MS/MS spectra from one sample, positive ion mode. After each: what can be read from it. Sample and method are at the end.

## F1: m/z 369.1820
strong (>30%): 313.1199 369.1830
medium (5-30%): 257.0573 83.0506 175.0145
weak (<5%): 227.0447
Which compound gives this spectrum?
Ion formula probably C21H25N2O4+. RT = 48 s.
Annotated peaks: 313.1199: C17H17N2O4+ (loss of C4H8) | 369.1830: C21H25N2O4+ (precursor)

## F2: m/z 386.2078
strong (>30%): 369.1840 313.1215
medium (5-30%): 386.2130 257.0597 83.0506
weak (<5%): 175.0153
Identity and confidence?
Ion formula probably C19H33NO5P+. RT = 48 s.
Annotated peaks: 175.0153: C6H8O4P+ | 313.1215: C15H22O5P+ (loss of C4H11N) | 369.1840: C19H30O5P+ (loss of NH3) | 386.2130: C19H33NO5P+ (precursor)

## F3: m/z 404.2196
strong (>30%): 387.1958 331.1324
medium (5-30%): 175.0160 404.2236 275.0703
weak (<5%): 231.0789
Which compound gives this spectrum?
Reads as metal adduct ion. RT = 49 s

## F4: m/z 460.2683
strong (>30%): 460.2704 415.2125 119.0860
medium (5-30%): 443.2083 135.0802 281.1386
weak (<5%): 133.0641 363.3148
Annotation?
Ion formula probably C26H38NO6+. RT = 49 s.
Annotated peaks: 119.0860: C9H11+ | 133.0641: C9H9O+ | 135.0802: C9H11O+ | 281.1386: C15H21O5+ | 415.2125: C24H31O6+ (loss of C2H7N) | 460.2704: C26H38NO6+ (precursor)

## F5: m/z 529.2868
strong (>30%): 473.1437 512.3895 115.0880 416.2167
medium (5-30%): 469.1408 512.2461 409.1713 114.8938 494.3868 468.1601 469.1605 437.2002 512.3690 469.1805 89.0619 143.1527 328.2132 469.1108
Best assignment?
Not annotated. RT = 52 s

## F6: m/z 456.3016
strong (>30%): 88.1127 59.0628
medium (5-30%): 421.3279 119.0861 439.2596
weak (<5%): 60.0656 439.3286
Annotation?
Low-mass fragments fit 119.0861 C9H11+, 88.1127 C5H14N+. RT = 54 s

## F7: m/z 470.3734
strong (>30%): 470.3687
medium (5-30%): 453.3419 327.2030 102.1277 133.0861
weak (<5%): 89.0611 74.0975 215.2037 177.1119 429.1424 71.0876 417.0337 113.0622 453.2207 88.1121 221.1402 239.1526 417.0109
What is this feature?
Low-mass fragments fit 133.0861 C6H13O3+, 102.1277 C6H16N+, 88.1121 C5H14N+. RT = 54 s

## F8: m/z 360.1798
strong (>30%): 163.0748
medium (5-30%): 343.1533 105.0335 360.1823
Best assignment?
Tentatively Di(propylene glycol) dibenzoate, CC(COCC(C)OC(=O)c1ccccc1)OC(=O)c1ccccc1 or a related isomer (C20H22O5, [M+NH4]+). RT = 56 s.
Candidates for C20H22O5 [M+NH4]+, with the chance of each: 40% Di(propylene glycol) dibenzoate, CC(COCC(C)OC(=O)c1ccccc1)OC(=O)c1ccccc1 | 8% 3-(3-benzoyloxypropoxy)propyl benzoate, O=C(OCCCOCCCOC(=O)c1ccccc1)c1ccccc1 | 4% 2-(2-benzoyloxypropoxy)propyl benzoate, CC(COC(=O)c1ccccc1)OCC(C)OC(=O)c1ccccc1 | 3% 2-(1-benzoyloxypropan-2-yloxy)propyl benzoate, CC(COC(=O)c1ccccc1)OC(C)COC(=O)c1ccccc1 | 45% other
Annotated peaks: 105.0335: C7H5O+ | 163.0748: C10H11O2+ | 343.1533: C20H23O5+ (loss of NH3) | 360.1823: C20H26NO5+ (precursor)

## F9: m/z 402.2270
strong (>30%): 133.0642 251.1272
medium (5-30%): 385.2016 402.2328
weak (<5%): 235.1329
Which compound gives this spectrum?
Ion formula probably C23H32NO5+. RT = 57 s.
Annotated peaks: 133.0642: C9H9O+ | 251.1272: C14H19O4+ | 385.2016: C23H29O5+ (loss of NH3)

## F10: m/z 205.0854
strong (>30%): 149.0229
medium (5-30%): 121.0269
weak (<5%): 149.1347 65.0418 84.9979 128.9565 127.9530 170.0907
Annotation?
Ion formula probably C12H13O3+. This scan alone may not settle the call. RT = 58 s.
Annotated peaks: 149.0229: C8H5O3+ (loss of C4H8)

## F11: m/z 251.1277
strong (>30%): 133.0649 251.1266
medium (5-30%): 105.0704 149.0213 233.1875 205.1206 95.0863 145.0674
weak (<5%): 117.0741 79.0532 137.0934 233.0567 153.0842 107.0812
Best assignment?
Ion formula probably C14H19O4+. This spectrum alone may not be enough to confirm it. RT = 58 s.
Annotated peaks: 95.0863: C7H11+ | 105.0704: C8H9+ | 133.0649: C9H9O+ | 251.1266: C14H19O4+ (precursor)

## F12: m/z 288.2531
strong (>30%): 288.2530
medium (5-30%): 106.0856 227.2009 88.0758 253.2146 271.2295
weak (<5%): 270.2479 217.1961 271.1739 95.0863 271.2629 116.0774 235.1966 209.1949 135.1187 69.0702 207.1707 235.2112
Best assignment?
Ion formula probably C16H34NO3+. This scan alone may not settle the call. RT = 58 s.
Annotated peaks: 69.0702: C5H9+ | 95.0863: C7H11+ | 217.1961: C16H25+ (loss of H9NO3) | 227.2009: C14H27O2+ (loss of C2H7NO) | 288.2530: C16H34NO3+ (precursor)

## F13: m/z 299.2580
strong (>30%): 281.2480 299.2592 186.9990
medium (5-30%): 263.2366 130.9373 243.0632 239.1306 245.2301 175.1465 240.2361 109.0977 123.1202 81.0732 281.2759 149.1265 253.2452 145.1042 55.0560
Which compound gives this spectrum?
Likely formula C18H34O3 ([M+H]+, ion C18H35O3+). This scan alone may not settle the call. RT = 59 s.
Candidates for C18H34O3 [M+H]+, with the chance of each: 31% FA 18:1+1O, CCCCCCCCC1OC1CCCCCCCC(=O)O | 4% 12-Oxooctadecanoic acid, CCCCCCC(=O)CCCCCCCCCCC(=O)O | 65% other
Annotated peaks: 263.2366: C18H31O+ (loss of 2 H2O) | 281.2480: C18H33O2+ (loss of H2O) | 299.2592: C18H35O3+ (precursor)

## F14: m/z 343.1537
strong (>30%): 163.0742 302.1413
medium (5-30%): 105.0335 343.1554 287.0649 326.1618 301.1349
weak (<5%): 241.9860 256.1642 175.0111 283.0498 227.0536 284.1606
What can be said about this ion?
Ion formula probably C20H23O5+. This scan alone may not settle the call. RT = 59 s

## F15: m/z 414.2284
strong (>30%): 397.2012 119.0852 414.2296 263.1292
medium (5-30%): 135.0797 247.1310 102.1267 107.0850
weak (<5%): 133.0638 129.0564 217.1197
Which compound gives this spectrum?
Likely formula C24H28O5 ([M+NH4]+, ion C24H32NO5+). RT = 59 s.
Annotated peaks: 107.0850: C8H11+ | 119.0852: C9H11+ | 133.0638: C9H9O+ | 135.0797: C9H11O+ | 263.1292: C15H19O4+ | 397.2012: C24H29O5+ (loss of NH3) | 414.2296: C24H32NO5+ (precursor)

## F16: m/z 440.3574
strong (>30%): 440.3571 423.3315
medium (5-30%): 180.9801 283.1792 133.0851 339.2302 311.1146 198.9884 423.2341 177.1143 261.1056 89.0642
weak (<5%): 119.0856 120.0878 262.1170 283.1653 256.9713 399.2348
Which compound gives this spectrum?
Ion formula probably C22H50NO7+. This scan alone may not settle the call. RT = 61 s.
Candidates for C22H46O7 [M+NH4]+, with the chance of each: 38% CCCCCCCCCCOCCOCCOCCOCCOCCOCCO | 3% CC(C)CCCCCCCOCCOCCOCCOCCOCCOCCO | 59% other
Annotated peaks: 119.0856: C9H11+ | 133.0851: C6H13O3+ | 177.1143: C11H15NO+• | 423.3315: C22H47O7+ (loss of NH3) | 440.3571: C22H50NO7+ (precursor)

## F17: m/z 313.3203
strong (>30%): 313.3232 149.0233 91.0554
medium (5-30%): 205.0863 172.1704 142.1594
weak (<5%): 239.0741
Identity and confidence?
Ion formula probably C19H41N2O+. This scan alone may not settle the call. RT = 63 s

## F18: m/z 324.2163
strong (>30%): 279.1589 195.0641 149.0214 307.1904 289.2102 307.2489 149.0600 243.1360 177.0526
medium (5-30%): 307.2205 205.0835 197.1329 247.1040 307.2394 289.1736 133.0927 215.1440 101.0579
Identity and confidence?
Ion formula probably C18H30NO4+. RT = 63 s

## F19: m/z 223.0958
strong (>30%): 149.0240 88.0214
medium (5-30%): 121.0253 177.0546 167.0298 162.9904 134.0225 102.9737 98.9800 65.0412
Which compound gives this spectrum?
Likely Diethyl phthalate, CCOC(=O)c1ccccc1C(=O)OCC (C12H14O4, [M+H]+). RT = 66 s.
Candidates for C12H14O4 [M+H]+, with the chance of each: 75% Diethyl phthalate, CCOC(=O)c1ccccc1C(=O)OCC | 25% other
Annotated peaks: 149.0240: C8H5O3+ (loss of C4H10O) | 177.0546: C10H9O3+ (loss of C2H6O)

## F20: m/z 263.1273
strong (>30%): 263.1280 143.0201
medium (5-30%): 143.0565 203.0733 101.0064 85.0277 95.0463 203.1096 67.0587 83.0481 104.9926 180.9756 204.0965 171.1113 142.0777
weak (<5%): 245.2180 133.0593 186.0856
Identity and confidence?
Ion formula probably C15H19O4+. This scan alone may not settle the call. RT = 66 s

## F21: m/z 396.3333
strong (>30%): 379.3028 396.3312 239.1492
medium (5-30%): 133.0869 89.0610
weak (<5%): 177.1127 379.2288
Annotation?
Ion formula probably C20H46NO6+. This scan alone may not settle the call. RT = 69 s

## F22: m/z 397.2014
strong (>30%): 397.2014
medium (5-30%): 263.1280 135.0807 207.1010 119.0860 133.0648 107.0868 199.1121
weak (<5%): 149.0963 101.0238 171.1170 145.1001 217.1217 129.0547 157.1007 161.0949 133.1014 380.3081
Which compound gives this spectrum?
Ion formula probably C24H29O5+. RT = 69 s.
Candidates for C24H30O6 [M+H-H2O]+, with the chance of each: 10% Dimethyldibenzylidene sorbitol, Cc1ccc(C2OC3COC(c4ccc(C)c(C)c4)OC3C(C(O)CO)O2)cc1C | 3% Cc1cc(C)cc(C2OC3COC(c4cc(C)cc(C)c4)OC3C(C(O)CO)O2)c1 | 87% other
Annotated peaks: 101.0238: C4H5O3+ | 119.0860: C9H11+ | 129.0547: C6H9O3+ | 133.0648: C9H9O+ | 133.1014: C10H13+ | 135.0807: C9H11O+ | 149.0963: C10H13O+ | 157.1007: C12H13+ | 171.1170: C13H15+ | 199.1121: C14H15O+ | 207.1010: C12H15O3+ | 217.1217: C14H17O2+ | 263.1280: C15H19O4+ | 397.2014: C24H29O5+ (precursor)

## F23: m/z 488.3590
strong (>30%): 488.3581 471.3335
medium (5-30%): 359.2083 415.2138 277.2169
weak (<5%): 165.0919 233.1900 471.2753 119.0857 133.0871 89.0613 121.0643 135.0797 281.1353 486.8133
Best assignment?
Likely CC(C)(C)CC(C)(C)c1ccc(OCCOCCOCCOCCOCCOCCO)cc1 (C26H46O7, [M+NH4]+). Likely class: Benzene and substituted derivatives. This scan alone may not settle the call. RT = 70 s.
Candidates for C26H46O7 [M+NH4]+, with the chance of each: 72% CC(C)(C)CC(C)(C)c1ccc(OCCOCCOCCOCCOCCOCCO)cc1 | 28% other
Annotated peaks: 119.0857: C9H11+ | 165.0919: C10H13O2+ | 233.1900: C16H25O+ (*CCOc1ccc(C(C)(C)CC(C)(C)C)cc1) | 359.2083: C18H31O7+ (*c1ccc(OCCOCCOCCOCCOCCOCCO)cc1) | 471.3335: C26H47O7+ (loss of NH3) | 488.3581: C26H50NO7+ (precursor)

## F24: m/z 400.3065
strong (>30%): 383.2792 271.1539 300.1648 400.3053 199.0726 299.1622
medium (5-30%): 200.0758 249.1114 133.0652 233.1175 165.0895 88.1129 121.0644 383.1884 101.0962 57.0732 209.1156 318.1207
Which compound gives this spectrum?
Tentatively Triton X-45(n=4), CC(C)(C)CC(C)(C)c1ccc(OCCOCCOCCOCCO)cc1 (C22H38O5, [M+NH4]+). RT = 73 s

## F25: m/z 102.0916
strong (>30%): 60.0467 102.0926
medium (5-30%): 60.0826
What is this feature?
Ion formula probably C5H12NO+. RT = 76 s

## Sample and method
Run type: pooled QC
Method: positive mode QTOF
Title: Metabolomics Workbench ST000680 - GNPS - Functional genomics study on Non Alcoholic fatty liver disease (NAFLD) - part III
Tags: Metabolomics Workbench, ST000680, MS analysis
MassIVE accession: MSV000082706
